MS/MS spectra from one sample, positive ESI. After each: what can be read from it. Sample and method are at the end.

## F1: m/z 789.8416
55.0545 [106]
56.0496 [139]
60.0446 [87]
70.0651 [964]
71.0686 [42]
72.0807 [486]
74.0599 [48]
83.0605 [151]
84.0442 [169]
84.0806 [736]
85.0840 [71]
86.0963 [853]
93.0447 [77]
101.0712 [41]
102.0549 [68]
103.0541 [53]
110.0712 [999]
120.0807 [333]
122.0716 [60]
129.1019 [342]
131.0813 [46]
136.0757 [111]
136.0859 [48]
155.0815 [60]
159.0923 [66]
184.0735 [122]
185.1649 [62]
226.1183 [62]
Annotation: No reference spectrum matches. No confident formula. Fragments with one fitting formula: 155.0815 C7H11N2O2+, 136.0757 C8H10NO+, 129.1019 C6H13N2O+, 120.0807 C8H10N+, 110.0712 C5H8N3+, 103.0541 C8H7+, 102.0549 C4H8NO2+, 93.0447 C5H5N2+, 86.0963 C5H12N+, 84.0806 C5H10N+, 84.0442 C4H6NO+, 83.0605 C4H7N2+, 72.0807 C4H10N+, 70.0651 C4H8N+, 60.0446 C2H6NO+, 56.0496 C3H6N+, 55.0545 C4H7+. It comes off at 4.8 min.

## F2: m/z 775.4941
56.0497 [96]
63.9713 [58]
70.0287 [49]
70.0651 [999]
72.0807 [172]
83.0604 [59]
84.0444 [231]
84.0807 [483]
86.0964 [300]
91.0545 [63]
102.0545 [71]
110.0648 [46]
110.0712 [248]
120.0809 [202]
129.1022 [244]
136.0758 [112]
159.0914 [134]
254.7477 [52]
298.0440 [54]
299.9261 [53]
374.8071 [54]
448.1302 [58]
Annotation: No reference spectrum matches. No confident formula. Fragments with one fitting formula: 159.0914 C10H11N2+, 136.0758 C8H10NO+, 129.1022 C6H13N2O+, 120.0809 C8H10N+, 110.0712 C5H8N3+, 102.0545 C4H8NO2+, 91.0545 C7H7+, 86.0964 C5H12N+, 84.0807 C5H10N+, 84.0444 C4H6NO+, 83.0604 C4H7N2+, 72.0807 C4H10N+, 70.0651 C4H8N+, 56.0497 C3H6N+. It comes off at 4.8 min.

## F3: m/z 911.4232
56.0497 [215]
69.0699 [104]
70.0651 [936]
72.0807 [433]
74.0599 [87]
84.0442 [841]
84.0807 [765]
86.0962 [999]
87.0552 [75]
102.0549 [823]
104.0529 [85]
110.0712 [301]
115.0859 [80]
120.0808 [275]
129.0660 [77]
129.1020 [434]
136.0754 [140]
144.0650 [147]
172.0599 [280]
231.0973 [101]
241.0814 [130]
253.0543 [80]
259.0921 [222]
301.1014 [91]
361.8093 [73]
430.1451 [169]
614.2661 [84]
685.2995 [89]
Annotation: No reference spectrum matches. No confident formula. Fragments with one fitting formula: 144.0650 C6H10NO3+, 136.0754 C8H10NO+, 129.1020 C6H13N2O+, 129.0660 C5H9N2O2+, 120.0808 C8H10N+, 110.0712 C5H8N3+, 102.0549 C4H8NO2+, 87.0552 C3H7N2O+, 86.0962 C5H12N+, 84.0807 C5H10N+, 84.0442 C4H6NO+, 74.0599 C3H8NO+, 72.0807 C4H10N+, 70.0651 C4H8N+, 69.0699 C5H9+, 56.0497 C3H6N+. It comes off at 4.9 min.

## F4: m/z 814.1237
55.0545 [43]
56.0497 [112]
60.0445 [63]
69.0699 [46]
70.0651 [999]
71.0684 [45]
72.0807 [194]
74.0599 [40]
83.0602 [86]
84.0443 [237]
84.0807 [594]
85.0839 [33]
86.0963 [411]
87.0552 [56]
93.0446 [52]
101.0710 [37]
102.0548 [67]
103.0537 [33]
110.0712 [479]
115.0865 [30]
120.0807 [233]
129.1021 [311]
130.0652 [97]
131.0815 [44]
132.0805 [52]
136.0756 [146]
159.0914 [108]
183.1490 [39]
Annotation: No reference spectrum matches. No confident formula. Fragments with one fitting formula: 159.0914 C10H11N2+, 136.0756 C8H10NO+, 132.0805 C9H10N+, 130.0652 C9H8N+, 129.1021 C6H13N2O+, 120.0807 C8H10N+, 110.0712 C5H8N3+, 102.0548 C4H8NO2+, 93.0446 C5H5N2+, 87.0552 C3H7N2O+, 86.0963 C5H12N+, 84.0807 C5H10N+, 84.0443 C4H6NO+, 83.0602 C4H7N2+, 72.0807 C4H10N+, 70.0651 C4H8N+, 60.0445 C2H6NO+, 56.0497 C3H6N+. It comes off at 4.9 min.

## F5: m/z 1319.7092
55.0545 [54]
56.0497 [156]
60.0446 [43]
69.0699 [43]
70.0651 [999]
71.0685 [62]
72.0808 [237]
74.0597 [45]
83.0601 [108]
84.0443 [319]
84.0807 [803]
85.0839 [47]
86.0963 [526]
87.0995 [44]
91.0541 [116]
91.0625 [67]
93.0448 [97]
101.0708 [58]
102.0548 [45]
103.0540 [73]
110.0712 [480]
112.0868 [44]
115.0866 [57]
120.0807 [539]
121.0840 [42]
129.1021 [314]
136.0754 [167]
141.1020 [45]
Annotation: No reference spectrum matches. No confident formula. Fragments with one fitting formula: 136.0754 C8H10NO+, 129.1021 C6H13N2O+, 120.0807 C8H10N+, 115.0866 C5H11N2O+, 110.0712 C5H8N3+, 103.0540 C8H7+, 101.0708 C4H9N2O+, 93.0448 C5H5N2+, 91.0541 C7H7+, 86.0963 C5H12N+, 84.0807 C5H10N+, 84.0443 C4H6NO+, 83.0601 C4H7N2+, 72.0808 C4H10N+, 70.0651 C4H8N+, 56.0497 C3H6N+, 55.0545 C4H7+. It comes off at 4.9 min.

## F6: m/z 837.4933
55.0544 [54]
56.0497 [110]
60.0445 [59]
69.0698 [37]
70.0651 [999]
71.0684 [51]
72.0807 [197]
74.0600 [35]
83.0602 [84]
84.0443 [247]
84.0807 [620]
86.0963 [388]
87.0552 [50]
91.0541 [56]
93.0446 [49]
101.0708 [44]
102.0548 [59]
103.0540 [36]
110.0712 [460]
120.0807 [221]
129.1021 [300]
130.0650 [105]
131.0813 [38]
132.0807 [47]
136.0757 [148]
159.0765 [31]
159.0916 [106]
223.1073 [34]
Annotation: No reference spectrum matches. No confident formula. Fragments with one fitting formula: 159.0916 C10H11N2+, 136.0757 C8H10NO+, 130.0650 C9H8N+, 129.1021 C6H13N2O+, 120.0807 C8H10N+, 110.0712 C5H8N3+, 102.0548 C4H8NO2+, 91.0541 C7H7+, 86.0963 C5H12N+, 84.0807 C5H10N+, 84.0443 C4H6NO+, 83.0602 C4H7N2+, 72.0807 C4H10N+, 70.0651 C4H8N+, 60.0445 C2H6NO+, 56.0497 C3H6N+, 55.0544 C4H7+. It comes off at 4.9 min.

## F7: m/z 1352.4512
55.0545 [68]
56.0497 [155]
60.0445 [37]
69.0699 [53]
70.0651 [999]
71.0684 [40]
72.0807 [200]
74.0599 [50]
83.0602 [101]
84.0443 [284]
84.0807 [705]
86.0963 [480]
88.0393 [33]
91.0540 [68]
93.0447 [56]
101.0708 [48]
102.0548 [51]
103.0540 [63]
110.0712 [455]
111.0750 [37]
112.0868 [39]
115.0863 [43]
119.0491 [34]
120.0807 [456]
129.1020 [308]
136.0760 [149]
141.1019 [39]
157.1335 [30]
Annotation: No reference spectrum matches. No confident formula. Fragments with one fitting formula: 136.0760 C8H10NO+, 129.1020 C6H13N2O+, 120.0807 C8H10N+, 110.0712 C5H8N3+, 103.0540 C8H7+, 102.0548 C4H8NO2+, 93.0447 C5H5N2+, 91.0540 C7H7+, 86.0963 C5H12N+, 84.0807 C5H10N+, 84.0443 C4H6NO+, 83.0602 C4H7N2+, 74.0599 C3H8NO+, 72.0807 C4H10N+, 70.0651 C4H8N+, 69.0699 C5H9+, 56.0497 C3H6N+, 55.0545 C4H7+. It comes off at 4.9 min.

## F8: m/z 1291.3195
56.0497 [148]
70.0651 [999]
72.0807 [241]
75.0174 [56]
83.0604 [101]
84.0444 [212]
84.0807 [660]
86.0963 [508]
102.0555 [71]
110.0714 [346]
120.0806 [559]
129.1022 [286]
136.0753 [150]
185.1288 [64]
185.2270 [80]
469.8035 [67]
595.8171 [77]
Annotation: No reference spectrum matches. No confident formula. Fragments with one fitting formula: 136.0753 C8H10NO+, 129.1022 C6H13N2O+, 120.0806 C8H10N+, 110.0714 C5H8N3+, 86.0963 C5H12N+, 84.0807 C5H10N+, 84.0444 C4H6NO+, 83.0604 C4H7N2+, 72.0807 C4H10N+, 70.0651 C4H8N+, 56.0497 C3H6N+. It comes off at 4.9 min.

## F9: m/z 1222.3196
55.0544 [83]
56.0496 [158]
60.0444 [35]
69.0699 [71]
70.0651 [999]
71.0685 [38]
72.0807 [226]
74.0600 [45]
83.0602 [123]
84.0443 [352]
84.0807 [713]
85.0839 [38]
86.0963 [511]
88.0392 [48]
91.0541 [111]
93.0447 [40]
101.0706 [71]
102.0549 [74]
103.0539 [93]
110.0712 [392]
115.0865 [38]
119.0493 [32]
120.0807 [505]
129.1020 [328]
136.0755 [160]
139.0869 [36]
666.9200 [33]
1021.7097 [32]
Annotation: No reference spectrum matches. No confident formula. Fragments with one fitting formula: 136.0755 C8H10NO+, 129.1020 C6H13N2O+, 120.0807 C8H10N+, 110.0712 C5H8N3+, 103.0539 C8H7+, 102.0549 C4H8NO2+, 101.0706 C4H9N2O+, 91.0541 C7H7+, 86.0963 C5H12N+, 84.0807 C5H10N+, 84.0443 C4H6NO+, 83.0602 C4H7N2+, 72.0807 C4H10N+, 70.0651 C4H8N+, 69.0699 C5H9+, 56.0496 C3H6N+, 55.0544 C4H7+. It comes off at 5.0 min.

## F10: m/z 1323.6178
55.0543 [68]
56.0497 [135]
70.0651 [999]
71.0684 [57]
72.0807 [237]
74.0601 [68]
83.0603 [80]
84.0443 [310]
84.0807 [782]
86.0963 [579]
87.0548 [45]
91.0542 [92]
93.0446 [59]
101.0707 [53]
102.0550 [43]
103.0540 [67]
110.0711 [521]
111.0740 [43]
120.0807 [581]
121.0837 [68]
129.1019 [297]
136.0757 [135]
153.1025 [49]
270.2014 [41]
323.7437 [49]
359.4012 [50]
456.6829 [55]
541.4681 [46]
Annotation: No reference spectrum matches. No confident formula. Fragments with one fitting formula: 136.0757 C8H10NO+, 129.1019 C6H13N2O+, 120.0807 C8H10N+, 110.0711 C5H8N3+, 103.0540 C8H7+, 101.0707 C4H9N2O+, 93.0446 C5H5N2+, 91.0542 C7H7+, 86.0963 C5H12N+, 84.0807 C5H10N+, 84.0443 C4H6NO+, 83.0603 C4H7N2+, 74.0601 C3H8NO+, 72.0807 C4H10N+, 70.0651 C4H8N+, 56.0497 C3H6N+, 55.0543 C4H7+. It comes off at 5.0 min.

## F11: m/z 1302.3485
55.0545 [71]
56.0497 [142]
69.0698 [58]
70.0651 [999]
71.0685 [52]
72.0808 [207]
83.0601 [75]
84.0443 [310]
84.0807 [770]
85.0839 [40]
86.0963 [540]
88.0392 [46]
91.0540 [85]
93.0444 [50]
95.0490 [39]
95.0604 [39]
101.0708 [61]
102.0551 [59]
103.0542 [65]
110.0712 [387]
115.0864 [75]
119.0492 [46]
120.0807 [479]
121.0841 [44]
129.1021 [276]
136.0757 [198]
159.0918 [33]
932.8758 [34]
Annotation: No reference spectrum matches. No confident formula. Fragments with one fitting formula: 136.0757 C8H10NO+, 129.1021 C6H13N2O+, 120.0807 C8H10N+, 115.0864 C5H11N2O+, 110.0712 C5H8N3+, 103.0542 C8H7+, 102.0551 C4H8NO2+, 101.0708 C4H9N2O+, 91.0540 C7H7+, 86.0963 C5H12N+, 84.0807 C5H10N+, 84.0443 C4H6NO+, 83.0601 C4H7N2+, 72.0808 C4H10N+, 70.0651 C4H8N+, 69.0698 C5H9+, 56.0497 C3H6N+, 55.0545 C4H7+. It comes off at 5.0 min.

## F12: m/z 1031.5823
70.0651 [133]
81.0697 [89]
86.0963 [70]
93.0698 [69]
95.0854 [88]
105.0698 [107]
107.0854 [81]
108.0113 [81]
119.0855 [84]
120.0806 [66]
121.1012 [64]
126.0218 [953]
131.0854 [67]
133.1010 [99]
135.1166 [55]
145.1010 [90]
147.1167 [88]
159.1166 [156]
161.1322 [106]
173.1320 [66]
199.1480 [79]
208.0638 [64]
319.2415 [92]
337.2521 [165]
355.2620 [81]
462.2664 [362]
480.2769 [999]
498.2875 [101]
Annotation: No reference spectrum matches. No confident formula. Fragments with one fitting formula: 173.1320 C13H17+, 161.1322 C12H17+, 159.1166 C12H15+, 147.1167 C11H15+, 145.1010 C11H13+, 135.1166 C10H15+, 133.1010 C10H13+, 131.0854 C10H11+, 121.1012 C9H13+, 120.0806 C8H10N+, 119.0855 C9H11+, 107.0854 C8H11+, 105.0698 C8H9+, 95.0854 C7H11+, 93.0698 C7H9+, 86.0963 C5H12N+, 81.0697 C6H9+, 70.0651 C4H8N+. It comes off at 5.0 min.

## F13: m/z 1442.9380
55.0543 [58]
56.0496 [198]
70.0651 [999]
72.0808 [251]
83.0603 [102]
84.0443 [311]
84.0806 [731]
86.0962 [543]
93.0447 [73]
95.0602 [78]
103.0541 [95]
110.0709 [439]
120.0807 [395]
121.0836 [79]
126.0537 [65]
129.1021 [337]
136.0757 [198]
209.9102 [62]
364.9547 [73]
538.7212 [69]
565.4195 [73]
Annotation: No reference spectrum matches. No confident formula. Fragments with one fitting formula: 136.0757 C8H10NO+, 129.1021 C6H13N2O+, 120.0807 C8H10N+, 110.0709 C5H8N3+, 103.0541 C8H7+, 95.0602 C5H7N2+, 93.0447 C5H5N2+, 86.0962 C5H12N+, 84.0806 C5H10N+, 84.0443 C4H6NO+, 83.0603 C4H7N2+, 72.0808 C4H10N+, 70.0651 C4H8N+, 56.0496 C3H6N+, 55.0543 C4H7+. It comes off at 5.0 min.

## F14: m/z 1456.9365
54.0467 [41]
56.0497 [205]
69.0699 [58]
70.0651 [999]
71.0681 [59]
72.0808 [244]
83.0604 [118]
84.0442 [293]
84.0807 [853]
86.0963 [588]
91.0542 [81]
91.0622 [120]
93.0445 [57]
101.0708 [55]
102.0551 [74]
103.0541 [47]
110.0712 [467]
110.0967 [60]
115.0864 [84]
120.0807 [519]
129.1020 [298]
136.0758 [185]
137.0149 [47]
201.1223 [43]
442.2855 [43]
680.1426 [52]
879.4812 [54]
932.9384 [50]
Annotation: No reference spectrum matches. No confident formula. Fragments with one fitting formula: 136.0758 C8H10NO+, 129.1020 C6H13N2O+, 120.0807 C8H10N+, 115.0864 C5H11N2O+, 110.0967 C7H12N+, 110.0712 C5H8N3+, 102.0551 C4H8NO2+, 101.0708 C4H9N2O+, 93.0445 C5H5N2+, 91.0542 C7H7+, 86.0963 C5H12N+, 84.0807 C5H10N+, 84.0442 C4H6NO+, 83.0604 C4H7N2+, 72.0808 C4H10N+, 70.0651 C4H8N+, 69.0699 C5H9+, 56.0497 C3H6N+. It comes off at 5.0 min.

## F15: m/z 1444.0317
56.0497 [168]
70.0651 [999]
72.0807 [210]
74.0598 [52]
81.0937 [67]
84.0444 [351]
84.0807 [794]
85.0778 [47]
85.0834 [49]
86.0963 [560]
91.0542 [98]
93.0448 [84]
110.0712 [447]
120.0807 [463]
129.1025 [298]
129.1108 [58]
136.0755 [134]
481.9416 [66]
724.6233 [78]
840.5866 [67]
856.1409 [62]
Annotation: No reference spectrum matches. No confident formula. Fragments with one fitting formula: 136.0755 C8H10NO+, 129.1025 C6H13N2O+, 120.0807 C8H10N+, 110.0712 C5H8N3+, 93.0448 C5H5N2+, 91.0542 C7H7+, 86.0963 C5H12N+, 84.0807 C5H10N+, 84.0444 C4H6NO+, 74.0598 C3H8NO+, 72.0807 C4H10N+, 70.0651 C4H8N+, 56.0497 C3H6N+. It comes off at 5.0 min.

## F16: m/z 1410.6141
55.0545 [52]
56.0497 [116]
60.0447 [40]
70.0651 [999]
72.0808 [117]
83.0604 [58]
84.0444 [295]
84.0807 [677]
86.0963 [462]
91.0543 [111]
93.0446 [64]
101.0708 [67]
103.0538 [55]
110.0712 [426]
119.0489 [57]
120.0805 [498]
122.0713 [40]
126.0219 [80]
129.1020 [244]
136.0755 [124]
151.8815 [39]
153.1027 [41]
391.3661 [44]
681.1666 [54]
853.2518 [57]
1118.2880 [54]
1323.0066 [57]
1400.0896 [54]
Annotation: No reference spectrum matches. No confident formula. Fragments with one fitting formula: 136.0755 C8H10NO+, 129.1020 C6H13N2O+, 120.0805 C8H10N+, 110.0712 C5H8N3+, 103.0538 C8H7+, 101.0708 C4H9N2O+, 93.0446 C5H5N2+, 91.0543 C7H7+, 86.0963 C5H12N+, 84.0807 C5H10N+, 84.0444 C4H6NO+, 83.0604 C4H7N2+, 72.0808 C4H10N+, 70.0651 C4H8N+, 56.0497 C3H6N+, 55.0545 C4H7+. It comes off at 5.0 min.

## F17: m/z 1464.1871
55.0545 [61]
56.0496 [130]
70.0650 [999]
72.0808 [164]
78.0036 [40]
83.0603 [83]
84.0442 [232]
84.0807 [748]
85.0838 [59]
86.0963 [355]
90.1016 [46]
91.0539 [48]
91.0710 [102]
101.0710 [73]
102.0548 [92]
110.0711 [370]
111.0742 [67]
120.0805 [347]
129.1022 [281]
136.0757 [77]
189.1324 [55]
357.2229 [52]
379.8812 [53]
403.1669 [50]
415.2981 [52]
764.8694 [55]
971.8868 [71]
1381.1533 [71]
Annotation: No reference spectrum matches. No confident formula. Fragments with one fitting formula: 136.0757 C8H10NO+, 129.1022 C6H13N2O+, 120.0805 C8H10N+, 110.0711 C5H8N3+, 102.0548 C4H8NO2+, 101.0710 C4H9N2O+, 86.0963 C5H12N+, 84.0807 C5H10N+, 84.0442 C4H6NO+, 83.0603 C4H7N2+, 72.0808 C4H10N+, 70.0650 C4H8N+, 56.0496 C3H6N+, 55.0545 C4H7+. It comes off at 5.0 min.

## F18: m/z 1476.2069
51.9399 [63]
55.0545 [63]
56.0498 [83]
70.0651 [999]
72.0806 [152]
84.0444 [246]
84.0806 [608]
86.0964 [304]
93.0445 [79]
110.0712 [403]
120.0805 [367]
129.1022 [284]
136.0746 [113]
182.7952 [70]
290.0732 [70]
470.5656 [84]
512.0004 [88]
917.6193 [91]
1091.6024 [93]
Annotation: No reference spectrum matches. No confident formula. Fragments with one fitting formula: 129.1022 C6H13N2O+, 120.0805 C8H10N+, 110.0712 C5H8N3+, 93.0445 C5H5N2+, 86.0964 C5H12N+, 84.0806 C5H10N+, 84.0444 C4H6NO+, 72.0806 C4H10N+, 70.0651 C4H8N+, 56.0498 C3H6N+, 55.0545 C4H7+. It comes off at 5.0 min.

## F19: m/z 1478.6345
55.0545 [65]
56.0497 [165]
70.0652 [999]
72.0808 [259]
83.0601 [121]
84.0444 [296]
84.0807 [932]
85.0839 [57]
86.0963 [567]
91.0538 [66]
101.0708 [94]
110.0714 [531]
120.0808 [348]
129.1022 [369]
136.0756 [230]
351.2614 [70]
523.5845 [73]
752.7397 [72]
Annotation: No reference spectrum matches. No confident formula. Fragments with one fitting formula: 136.0756 C8H10NO+, 129.1022 C6H13N2O+, 120.0808 C8H10N+, 110.0714 C5H8N3+, 101.0708 C4H9N2O+, 91.0538 C7H7+, 86.0963 C5H12N+, 84.0807 C5H10N+, 84.0444 C4H6NO+, 83.0601 C4H7N2+, 72.0808 C4H10N+, 70.0652 C4H8N+, 56.0497 C3H6N+, 55.0545 C4H7+. It comes off at 5.0 min.

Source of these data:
Sample origin: Mus musculus
Acquired on: Q Exactive
Study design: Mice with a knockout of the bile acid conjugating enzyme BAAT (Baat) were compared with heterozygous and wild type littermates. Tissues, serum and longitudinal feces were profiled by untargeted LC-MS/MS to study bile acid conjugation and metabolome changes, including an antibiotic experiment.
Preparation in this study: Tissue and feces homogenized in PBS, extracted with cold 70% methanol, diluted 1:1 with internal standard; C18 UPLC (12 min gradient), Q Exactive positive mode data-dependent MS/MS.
Material: ileum
Extract: 70% methanol
Project: BAAT knockout mouse metabolome
Keywords: Mouse, bile acid, BAAT
